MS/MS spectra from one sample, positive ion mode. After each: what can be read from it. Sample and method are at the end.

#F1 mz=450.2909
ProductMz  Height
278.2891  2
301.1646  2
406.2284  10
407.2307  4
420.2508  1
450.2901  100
Best ion formula, uncertain: C31H36N3+. Confidence 0.54. RT 7.0 min.
Assigned peaks: 450.2901 C31H36N3+ precursor | 406.2284 C28H28N3+ (loss of C3H8)

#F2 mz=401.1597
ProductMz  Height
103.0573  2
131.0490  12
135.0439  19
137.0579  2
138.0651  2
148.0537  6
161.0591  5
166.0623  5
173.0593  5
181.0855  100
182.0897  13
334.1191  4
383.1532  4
Likely Yatein, COc1cc(CC2C(=O)OCC2Cc2ccc3c(c2)OCO3)cc(OC)c1OC (C22H24O7, [M+H]+). Likely class: Furanoid lignans. Confidence 0.73. RT 6.0 min.
Assigned peaks: 181.0855 C10H13O3+ | 173.0593 C11H9O2+ | 161.0591 C10H9O2+ | 135.0439 C8H7O2+ methylenedioxybenzyl or methoxybenzoyl | 131.0490 C9H7O+
Ranked candidates for C22H24O7 [M+H]+: Yatein, COc1cc(CC2C(=O)OCC2Cc2ccc3c(c2)OCO3)cc(OC)c1OC, p=0.73 | none of these, p=0.27

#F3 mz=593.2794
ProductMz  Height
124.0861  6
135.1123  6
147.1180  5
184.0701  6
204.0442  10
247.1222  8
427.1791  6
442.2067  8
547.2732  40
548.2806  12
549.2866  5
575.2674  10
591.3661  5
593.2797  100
Candidate ion formulas, none certain: C33H34FN8O2+, score 0.49; C30H35F2N8O3+, score 0.49. Neutral losses: H2O to 575.2674, CH2O2 to 547.2732. By mass alone: 135.1123 C5H15N2O2+, 124.0861 C6H10N3+. RT 6.6 min.

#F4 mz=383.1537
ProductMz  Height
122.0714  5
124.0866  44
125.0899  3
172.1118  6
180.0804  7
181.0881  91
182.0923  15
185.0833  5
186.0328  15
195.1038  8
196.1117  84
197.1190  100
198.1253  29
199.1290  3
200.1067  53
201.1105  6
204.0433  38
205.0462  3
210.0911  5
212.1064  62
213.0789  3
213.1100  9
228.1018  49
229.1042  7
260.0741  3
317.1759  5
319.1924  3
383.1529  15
Best ion formula, uncertain: C20H23N4O2S+. Likely class: Benzene and substituted derivatives. Confidence 0.78. RT 6.3 min.
Assigned peaks: 383.1529 C20H23N4O2S+ precursor | 317.1759 C20H21N4+ (loss of H2O2S) | 228.1018 C14H14NO2+ (loss of C6H9N3S) | 212.1064 C14H14NO+ (loss of C6H9N3OS) | 210.0911 C14H12NO+ (loss of C6H11N3OS) | 200.1067 C13H14NO+ (loss of C7H9N3OS) | 197.1190 C14H15N+• | 172.1118 C12H14N+ | 124.0866 C6H10N3+ | 122.0714 C6H8N3+

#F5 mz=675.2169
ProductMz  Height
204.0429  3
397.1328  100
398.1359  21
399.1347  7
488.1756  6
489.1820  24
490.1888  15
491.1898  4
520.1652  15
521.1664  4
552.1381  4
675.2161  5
Candidate ion formulas, none certain: C27H39N4O14S+, score 0.13. RT 5.2 min.

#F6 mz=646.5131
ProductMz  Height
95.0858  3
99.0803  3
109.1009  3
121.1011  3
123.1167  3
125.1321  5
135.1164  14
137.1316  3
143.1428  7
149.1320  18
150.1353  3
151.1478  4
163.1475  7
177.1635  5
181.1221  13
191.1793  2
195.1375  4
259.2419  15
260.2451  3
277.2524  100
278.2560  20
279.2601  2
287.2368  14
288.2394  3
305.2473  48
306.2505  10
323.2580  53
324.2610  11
By mass alone: 163.1475 C12H19+, 149.1320 C11H17+, 135.1164 C10H15+. RT 6.7 min.

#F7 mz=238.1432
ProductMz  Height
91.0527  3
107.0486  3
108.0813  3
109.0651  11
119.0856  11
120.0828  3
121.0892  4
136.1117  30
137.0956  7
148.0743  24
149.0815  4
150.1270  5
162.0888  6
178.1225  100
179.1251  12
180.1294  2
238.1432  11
C13H20NO3+; most likely C13H19NO3 as [M+H]+. No structure assigned. Confidence 0.85. RT 5.4 min.
Assigned peaks: 238.1432 C13H20NO3+ precursor | 178.1225 C11H16NO+ (loss of C2H4O2) | 150.1270 C10H16N+ (loss of C3H4O3) | 137.0956 C9H13O+ (loss of C4H7NO2) | 136.1117 C9H14N+ (loss of C4H6O3) | 119.0856 C9H11+ (loss of C4H9NO3) | 109.0651 C7H9O+ (loss of C6H11NO2)

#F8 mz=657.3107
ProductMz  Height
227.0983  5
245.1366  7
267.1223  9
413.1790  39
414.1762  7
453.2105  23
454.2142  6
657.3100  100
Best ion formula, uncertain: C30H50NaO14+. Confidence 0.51. RT 5.9 min.
Assigned peaks: 657.3100 C30H50NaO14+ precursor | 267.1223 C14H19O5+ | 245.1366 C10H22NaO5+

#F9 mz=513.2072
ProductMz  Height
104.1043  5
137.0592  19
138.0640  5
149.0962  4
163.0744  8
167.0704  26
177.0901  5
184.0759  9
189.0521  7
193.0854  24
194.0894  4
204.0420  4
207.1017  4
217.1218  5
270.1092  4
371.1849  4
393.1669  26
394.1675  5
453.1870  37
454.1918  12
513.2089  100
Tentatively COc1cc(CCC(CC(CCc2cc(OC)c(O)c(OC)c2)OC(C)=O)OC(C)=O)ccc1O (C26H34O9, [M+Na]+). Likely class: Diarylheptanoids. Confidence 0.64. RT 5.9 min.
Assigned peaks: 513.2089 C26H34NaO9+ precursor | 453.1870 C24H30NaO7+ (loss of C2H4O2) | 393.1669 C22H26NaO5+ (loss of C4H8O4) | 371.1849 C22H27O5+ (loss of C4H7NaO4) | 270.1092 C13H18O6+• | 217.1218 C14H17O2+ | 207.1017 C12H15O3+ | 204.0420 C11H8O4+• | 193.0854 C11H13O3+ | 189.0521 C9H10NaO3+ | 177.0901 C11H13O2+ | 167.0704 C9H11O3+ | 163.0744 C10H11O2+ | 149.0962 C10H13O+ | 137.0592 C8H9O2+
Ranked candidates for C26H34O9 [M+Na]+: COc1cc(CCC(CC(CCc2cc(OC)c(O)c(OC)c2)OC(C)=O)OC(C)=O)ccc1O, p=0.64 | none of these, p=0.36

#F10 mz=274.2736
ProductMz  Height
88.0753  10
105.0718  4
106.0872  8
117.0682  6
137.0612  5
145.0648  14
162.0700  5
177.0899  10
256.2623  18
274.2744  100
Ion formula C16H36NO2+; adduct and structure open. A better scan would help confirm this. RT 5.8 min.

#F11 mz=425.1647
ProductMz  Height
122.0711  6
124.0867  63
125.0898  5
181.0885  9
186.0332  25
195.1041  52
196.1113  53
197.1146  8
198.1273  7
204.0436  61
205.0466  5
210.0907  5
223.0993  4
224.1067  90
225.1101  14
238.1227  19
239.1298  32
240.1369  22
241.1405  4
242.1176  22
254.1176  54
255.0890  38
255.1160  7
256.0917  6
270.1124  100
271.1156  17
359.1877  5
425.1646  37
Candidate ion formulas, none certain: C22H25N4O3S+, score 0.20. By mass alone: 124.0867 C6H10N3+, 122.0711 C6H8N3+. RT 5.6 min.

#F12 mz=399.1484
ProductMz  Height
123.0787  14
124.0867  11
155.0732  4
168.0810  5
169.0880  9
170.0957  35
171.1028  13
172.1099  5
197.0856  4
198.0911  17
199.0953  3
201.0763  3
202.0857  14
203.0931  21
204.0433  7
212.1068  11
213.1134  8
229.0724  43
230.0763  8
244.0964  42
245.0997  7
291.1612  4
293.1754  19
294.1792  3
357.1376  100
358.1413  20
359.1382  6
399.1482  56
C20H23N4O3S+; most likely C20H22N4O3S as [M+H]+. No structure assigned. Confidence 0.80. RT 5.0 min.
Assigned peaks: 399.1482 C20H23N4O3S+ precursor | 357.1376 C18H21N4O2S+ (loss of C2H2O) | 293.1754 C18H21N4+ (loss of C2H2O3S) | 291.1612 C18H19N4+ (loss of C2H4O3S) | 244.0964 C14H14NO3+ (loss of C6H9N3S) | 229.0724 C11H9N4O2+ (loss of C9H14OS) | 213.1134 C12H13N4+ (loss of C8H10O3S) | 203.0931 C10H11N4O+ (loss of C10H12O2S) | 202.0857 C12H12NO2+ (loss of C8H11N3OS) | 170.0957 C12H12N+ | 168.0810 C12H10N+ | 124.0867 C6H10N3+ | 123.0787 C6H9N3+•
Ranked candidates for C20H22N4O3S [M+H]+: CC(=O)c1cc(C)n(-c2ccc(S(=O)(=O)Nc3nc(C)cc(C)n3)cc2)c1C (in silico), p=0.17 | none of these, p=0.83

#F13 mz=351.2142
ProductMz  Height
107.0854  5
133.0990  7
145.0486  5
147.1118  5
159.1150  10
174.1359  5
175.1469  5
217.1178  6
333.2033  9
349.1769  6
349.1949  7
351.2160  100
Best ion formula, uncertain: C20H31O5+. A better scan would help confirm this. RT 5.0 min.

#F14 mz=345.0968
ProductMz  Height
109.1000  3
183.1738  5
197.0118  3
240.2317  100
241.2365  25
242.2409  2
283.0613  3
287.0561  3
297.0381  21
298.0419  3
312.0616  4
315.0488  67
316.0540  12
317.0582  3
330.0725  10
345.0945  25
Ion formula C18H17O7+; adduct and structure open. Much of the strong signal is not assigned to this ion. RT 5.7 min.

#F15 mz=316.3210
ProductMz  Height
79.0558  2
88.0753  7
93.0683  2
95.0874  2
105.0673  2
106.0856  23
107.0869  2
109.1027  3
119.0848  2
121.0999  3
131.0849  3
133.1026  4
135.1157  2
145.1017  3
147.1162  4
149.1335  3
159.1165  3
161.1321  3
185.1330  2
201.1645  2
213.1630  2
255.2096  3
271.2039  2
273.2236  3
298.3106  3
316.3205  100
Best ion formula, uncertain: C19H42NO2+. RT 6.7 min.

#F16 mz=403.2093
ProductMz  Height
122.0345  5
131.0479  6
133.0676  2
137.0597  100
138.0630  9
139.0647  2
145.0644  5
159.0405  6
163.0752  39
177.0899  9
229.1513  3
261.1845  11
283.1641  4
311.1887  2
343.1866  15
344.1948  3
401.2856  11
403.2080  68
[M+Na]+ of C21H32O6; probably Diacetoxy-6-gingerdiol, CCCCCC(CC(CCc1ccc(O)c(OC)c1)OC(C)=O)OC(C)=O or a near isomer. Likely class: Fatty Acyls. Confidence 0.77. RT 7.0 min.
Assigned peaks: 403.2080 C21H32NaO6+ precursor | 343.1866 C19H28NaO4+ (loss of C2H4O2) | 261.1845 C17H25O2+ (loss of C4H7NaO4) | 177.0899 C11H13O2+ | 163.0752 C10H11O2+ | 159.0405 C8H8NaO2+ | 145.0644 C10H9O+ | 137.0597 C8H9O2+
Ranked candidates for C21H32O6 [M+Na]+: Diacetoxy-6-gingerdiol, CCCCCC(CC(CCc1ccc(O)c(OC)c1)OC(C)=O)OC(C)=O, p=0.77 | none of these, p=0.23

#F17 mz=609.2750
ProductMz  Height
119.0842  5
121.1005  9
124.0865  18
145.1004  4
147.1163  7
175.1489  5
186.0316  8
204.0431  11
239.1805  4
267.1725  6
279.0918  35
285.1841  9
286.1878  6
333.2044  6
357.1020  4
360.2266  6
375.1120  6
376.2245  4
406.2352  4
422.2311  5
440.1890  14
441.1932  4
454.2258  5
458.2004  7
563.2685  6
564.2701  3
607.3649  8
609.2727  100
Neutral losses: CH2O2 to 563.2685. By mass alone: 147.1163 C11H15+, 145.1004 C11H13+, 124.0865 C6H10N3+, 121.1005 C9H13+. RT 6.1 min.

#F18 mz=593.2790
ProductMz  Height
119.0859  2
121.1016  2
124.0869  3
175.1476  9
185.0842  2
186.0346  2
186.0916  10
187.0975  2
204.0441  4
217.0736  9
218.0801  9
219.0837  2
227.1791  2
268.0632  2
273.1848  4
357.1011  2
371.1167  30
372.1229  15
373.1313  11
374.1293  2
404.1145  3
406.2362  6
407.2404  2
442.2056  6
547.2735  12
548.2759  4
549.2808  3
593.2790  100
Candidate ion formulas, none certain: C32H41N4O5S+, score 0.17. Neutral losses: CH2O2 to 547.2735. By mass alone: 121.1016 C9H13+, 119.0859 C9H11+. RT 5.6 min.

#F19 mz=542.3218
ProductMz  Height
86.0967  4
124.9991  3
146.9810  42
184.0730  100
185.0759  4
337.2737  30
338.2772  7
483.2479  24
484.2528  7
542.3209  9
Best ion formula, uncertain: C26H50NNaO7P+. Likely class: Glycerophospholipids. Confidence 0.87. RT 6.7 min.
Assigned peaks: 542.3209 C26H50NNaO7P+ precursor | 483.2479 C23H41NaO7P+ (loss of C3H9N) | 337.2737 C21H37O3+ | 146.9810 C2H5NaO4P+ | 86.0967 C5H12N+

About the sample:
MS platform: maXis
Method: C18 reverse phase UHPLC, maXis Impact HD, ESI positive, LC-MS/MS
Run type: blank
Title: GFOP - Food - Italy - Italy plate1
